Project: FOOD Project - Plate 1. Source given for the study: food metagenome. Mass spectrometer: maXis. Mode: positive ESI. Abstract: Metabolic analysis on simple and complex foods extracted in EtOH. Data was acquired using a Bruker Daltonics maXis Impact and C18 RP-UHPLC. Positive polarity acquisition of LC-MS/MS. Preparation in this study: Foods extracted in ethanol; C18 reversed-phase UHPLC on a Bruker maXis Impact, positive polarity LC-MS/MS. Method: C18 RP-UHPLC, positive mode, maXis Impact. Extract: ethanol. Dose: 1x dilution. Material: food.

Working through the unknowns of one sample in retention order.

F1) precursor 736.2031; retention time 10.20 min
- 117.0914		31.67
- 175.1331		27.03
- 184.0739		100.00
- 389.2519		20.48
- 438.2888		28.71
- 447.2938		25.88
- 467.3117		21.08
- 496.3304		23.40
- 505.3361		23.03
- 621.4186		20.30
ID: No confident match or formula.

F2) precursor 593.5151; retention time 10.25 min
- 83.0884		8.98
- 95.0870		15.31
- 109.1032		12.35
- 263.2409		16.41
- 313.2740		100.00 <C19H37O3+>
- 314.2776		24.76
- 337.2737		78.66 <C21H37O3+>
- 338.2792		18.14
- 575.5082		23.01 <C37H67O4+ loss of H2O>
- 576.5112		9.97
ID: Ion formula probably C37H69O5+.

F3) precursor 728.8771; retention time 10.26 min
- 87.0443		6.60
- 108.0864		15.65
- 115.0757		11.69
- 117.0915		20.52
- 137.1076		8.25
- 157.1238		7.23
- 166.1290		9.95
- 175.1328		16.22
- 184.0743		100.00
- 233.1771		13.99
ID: Low-mass fragments fit 157.1238 C9H17O2+, 137.1076 C8H13N2+, 87.0443 C4H7O2+.

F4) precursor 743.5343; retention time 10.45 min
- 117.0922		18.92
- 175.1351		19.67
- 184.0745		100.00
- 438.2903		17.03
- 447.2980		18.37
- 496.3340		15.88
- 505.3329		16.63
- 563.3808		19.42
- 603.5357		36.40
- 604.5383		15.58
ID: Low-mass fragments fit 117.0922 C6H13O2+.

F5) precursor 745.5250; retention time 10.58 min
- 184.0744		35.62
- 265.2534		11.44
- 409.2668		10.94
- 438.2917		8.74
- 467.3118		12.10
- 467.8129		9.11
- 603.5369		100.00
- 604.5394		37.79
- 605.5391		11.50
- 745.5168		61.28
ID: No annotation.

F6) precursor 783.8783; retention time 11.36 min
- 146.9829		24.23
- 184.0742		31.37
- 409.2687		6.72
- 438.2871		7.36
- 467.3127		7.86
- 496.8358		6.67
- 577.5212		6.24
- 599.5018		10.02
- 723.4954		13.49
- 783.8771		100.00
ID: No confident match or formula.

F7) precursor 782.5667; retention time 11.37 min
- 146.9823		89.89 <C2H5NaO4P+>
- 184.0744		75.44
- 438.2913		42.14
- 467.3100		27.98
- 577.5241		34.13
- 599.5023		34.01
- 723.4962		44.36 <C39H73NaO8P+ loss of C3H9N>
- 724.4959		22.60
- 737.5013		24.56
- 782.5706		100.00 <C42H82NNaO8P+ (precursor)>
ID: Likely formula C42H82NO8P ([M+Na]+, ion C42H82NNaO8P+). Likely class: Glycerophospholipids. Estimated probability 0.76.

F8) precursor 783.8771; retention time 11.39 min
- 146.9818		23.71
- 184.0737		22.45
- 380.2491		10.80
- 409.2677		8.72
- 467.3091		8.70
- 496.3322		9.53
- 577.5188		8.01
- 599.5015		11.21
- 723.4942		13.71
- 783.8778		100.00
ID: Not annotated.

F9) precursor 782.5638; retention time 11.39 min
- 146.9831		90.33 <C2H5NaO4P+>
- 184.0737		93.31
- 409.2656		46.31
- 438.2876		65.77
- 496.3336		52.64
- 554.3755		46.58
- 599.5015		67.97
- 723.4957		65.92 <C39H73NaO8P+ loss of C3H9N>
- 724.4971		44.09
- 782.5661		100.00 <C42H82NNaO8P+ (precursor)>
ID: Ion formula probably C42H82NNaO8P+. Likely class: Glycerophospholipids. A better scan would help confirm this. Estimated probability 0.76.

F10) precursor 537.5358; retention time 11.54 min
- 254.2500		3.26
- 281.2943		16.78 <C18H37N2+>
- 282.2799		100.00 <C18H36NO+>
- 283.2833		21.73
- 299.3068		22.56 <C18H39N2O+>
- 300.3131		6.02
- 537.5296		3.69
ID: [M+H]+ of C34H68N2O2; a weak lead is N-[2-(hexadecanoylamino)ethyl]hexadecanamide, CCCCCCCCCCCCCCCC(=O)NCCNC(=O)CCCCCCCCCCCCCCC or something close to it. Estimated probability 0.68.
Structure candidates for C34H68N2O2 [M+H]+, most likely first: N-[2-(hexadecanoylamino)ethyl]hexadecanamide, CCCCCCCCCCCCCCCC(=O)NCCNC(=O)CCCCCCCCCCCCCCC: 0.68; not listed: 0.32

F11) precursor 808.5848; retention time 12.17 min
- 86.0966		9.47 <C5H12N+>
- 146.9825		81.74 <C2H5NaO4P+>
- 603.5361		26.51
- 604.5397		11.20
- 625.5178		52.39
- 626.5224		24.65
- 749.5100		58.35 <C41H75NaO8P+ loss of C3H9N>
- 750.5140		29.08
- 751.5188		8.25
- 808.5840		100.00 <C44H84NNaO8P+ (precursor)>
ID: Likely formula C44H84NO8P ([M+Na]+, ion C44H84NNaO8P+). Estimated probability 0.71.

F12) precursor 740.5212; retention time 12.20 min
- 120.9665		12.62
- 164.0093		29.35
- 306.2803		23.60 <C20H36NO+>
- 308.2957		9.02 <C20H38NO+>
- 577.5233		14.62
- 599.5020		13.81 <C39H67O4+>
- 603.5358		100.00 <C39H71O4+>
- 604.5409		19.86
- 697.4794		12.57 <C39H70O8P+ loss of C2H5N>
- 740.5203		17.22 <C41H75NO8P+ (precursor)>
ID: Ion formula probably C41H75NO8P+. Likely class: Glycerophospholipids. A better scan would help confirm this. Estimated probability 0.86.

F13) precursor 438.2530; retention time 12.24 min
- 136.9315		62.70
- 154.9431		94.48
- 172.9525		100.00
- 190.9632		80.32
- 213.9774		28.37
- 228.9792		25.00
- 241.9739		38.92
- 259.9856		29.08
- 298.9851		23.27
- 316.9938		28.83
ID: Unassigned.

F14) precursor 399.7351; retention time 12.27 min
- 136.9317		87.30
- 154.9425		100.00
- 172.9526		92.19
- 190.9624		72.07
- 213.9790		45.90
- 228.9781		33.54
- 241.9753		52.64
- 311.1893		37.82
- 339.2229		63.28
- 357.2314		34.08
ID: Unassigned.
